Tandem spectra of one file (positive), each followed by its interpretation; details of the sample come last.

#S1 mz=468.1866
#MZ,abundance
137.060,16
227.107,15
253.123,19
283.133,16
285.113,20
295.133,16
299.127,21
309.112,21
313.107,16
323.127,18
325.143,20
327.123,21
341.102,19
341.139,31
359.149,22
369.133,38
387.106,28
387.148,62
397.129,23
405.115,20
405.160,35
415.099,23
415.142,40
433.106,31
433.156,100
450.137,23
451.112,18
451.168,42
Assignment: Unknown. RT = 242 s

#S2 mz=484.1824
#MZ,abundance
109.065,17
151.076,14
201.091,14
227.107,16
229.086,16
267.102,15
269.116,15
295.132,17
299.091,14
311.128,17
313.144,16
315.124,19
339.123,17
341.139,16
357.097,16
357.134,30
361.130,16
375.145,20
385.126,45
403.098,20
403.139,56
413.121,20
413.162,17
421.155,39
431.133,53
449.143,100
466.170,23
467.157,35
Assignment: Fragments with one fitting formula: 109.065 C7H9O+. RT = 243 s

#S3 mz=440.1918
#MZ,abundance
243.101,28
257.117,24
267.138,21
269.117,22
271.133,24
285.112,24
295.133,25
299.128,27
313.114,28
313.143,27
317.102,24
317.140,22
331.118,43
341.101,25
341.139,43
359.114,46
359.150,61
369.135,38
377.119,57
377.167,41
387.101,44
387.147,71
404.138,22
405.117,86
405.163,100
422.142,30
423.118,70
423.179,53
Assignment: Ion C21H30NO9+, likely [M+NH4]+ of C21H26O9; structure open. RT = 243 s

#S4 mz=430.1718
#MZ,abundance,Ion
87.044,18,C4H7O2+
161.096,21,C11H13O+
215.106,24,C14H15O2+
241.122,20,C16H17O2+
245.117,27,C15H17O3+
257.118,21,C16H17O3+
261.111,24,C15H17O4+
271.097,21,C16H15O4+
275.128,20,C16H19O4+
289.107,26,C16H17O5+
303.123,21,C17H19O5+
307.118,21,C16H19O6+
317.101,19,C17H17O6+
321.133,24,C17H21O6+
331.118,51,C18H19O6+ loss of CH9NO4
331.155,29,
335.113,20,C17H19O7+ loss of C2H9NO3
349.128,72,C18H21O7+ loss of CH7NO3
349.165,24,
359.112,22,C19H19O7+ loss of H9NO3
359.149,26,
367.139,72,C18H23O8+ loss of CH5NO2
377.120,78,
377.164,41,
395.130,100,
395.172,40,
412.145,25,
413.143,49,C19H25O10+ loss of NH3
Assignment: Ion C19H28NO10+, likely [M+NH4]+ of C19H24O10; structure open. RT = 245 s

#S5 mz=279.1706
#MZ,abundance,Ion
86.097,100,C5H12N+
120.081,7,C8H10N+
123.081,1,
145.101,2,
147.044,2,
149.023,10,C8H5O3+
159.080,1,
166.086,8,C9H12NO2+
173.097,2,
177.091,1,
181.050,1,
187.112,2,
191.107,1,
201.090,1,
205.086,1,
215.071,1,
215.106,2,
229.098,2,
233.044,1,
233.080,1,
233.118,2,
233.164,2,
243.103,1,
247.108,2,
261.040,1,
261.118,3,
261.160,3,
279.171,40,precursor
Assignment: [M+H]+ of C15H22N2O3; a weak lead is H-Leu-Phe-OH, CC(C)CC(N)C(=O)NC(Cc1ccccc1)C(=O)O or something close to it. Likely class: Carboxylic acids and derivatives. RT = 249 s.
Structure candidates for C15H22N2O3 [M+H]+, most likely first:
- H-Leu-Phe-OH, CC(C)CC(N)C(=O)NC(Cc1ccccc1)C(=O)O (26%)
- H-Ile-Phe, CCC(C)C(N)C(=O)NC(Cc1ccccc1)C(=O)O (7%)
- not listed (67%)

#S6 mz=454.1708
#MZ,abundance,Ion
109.065,21,C7H9O+
229.086,19,C14H13O3+
243.102,18,C15H15O3+
257.116,20,C16H17O3+
267.103,19,
267.138,18,C18H19O2+
269.117,21,C17H17O3+
281.117,19,C18H17O3+
285.112,20,C17H17O4+
299.126,19,
327.123,33,C19H19O5+
331.118,21,C18H19O6+
337.144,19,
341.138,18,C20H21O5+
345.134,30,C19H21O6+
355.118,28,C20H19O6+ loss of CH9NO4
355.155,20,
359.113,18,C19H19O7+ loss of C2H9NO3
373.128,56,C20H21O7+ loss of CH7NO3
373.167,21,
383.149,23,
391.138,53,C20H23O8+ loss of CH5NO2
401.116,55,
401.169,47,C18H27NO9+•
419.128,100,
419.176,38,
436.165,20,
437.142,71,
Assignment: Ion formula C21H28NO10+; adduct and structure open. This scan alone may not settle the call. RT = 249 s

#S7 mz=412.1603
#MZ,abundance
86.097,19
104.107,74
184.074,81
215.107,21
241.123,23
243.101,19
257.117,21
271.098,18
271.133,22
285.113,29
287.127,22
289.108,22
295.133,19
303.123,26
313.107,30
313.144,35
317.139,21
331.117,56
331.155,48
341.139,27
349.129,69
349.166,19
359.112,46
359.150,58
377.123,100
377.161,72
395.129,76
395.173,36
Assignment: Precursor loses H2O + NH3 to 377.123. Fragments with one fitting formula: 104.107 C5H14NO+, 86.097 C5H12N+. RT = 252 s

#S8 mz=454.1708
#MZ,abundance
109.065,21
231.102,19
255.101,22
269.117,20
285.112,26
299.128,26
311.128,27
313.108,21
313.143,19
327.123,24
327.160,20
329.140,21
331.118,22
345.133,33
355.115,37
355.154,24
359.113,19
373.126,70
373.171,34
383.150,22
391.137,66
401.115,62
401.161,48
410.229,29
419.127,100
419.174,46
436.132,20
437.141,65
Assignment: Fragments with one fitting formula: 109.065 C7H9O+. RT = 257 s

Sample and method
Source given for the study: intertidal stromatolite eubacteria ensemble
Mass spectrometer: Q Exactive
Study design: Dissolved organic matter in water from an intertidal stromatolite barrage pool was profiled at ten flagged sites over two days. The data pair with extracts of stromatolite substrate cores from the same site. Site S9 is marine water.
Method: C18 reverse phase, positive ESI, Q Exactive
Setting: stromatolite barrage pool
Site: S4
Material: pool water (dissolved organic matter)
Data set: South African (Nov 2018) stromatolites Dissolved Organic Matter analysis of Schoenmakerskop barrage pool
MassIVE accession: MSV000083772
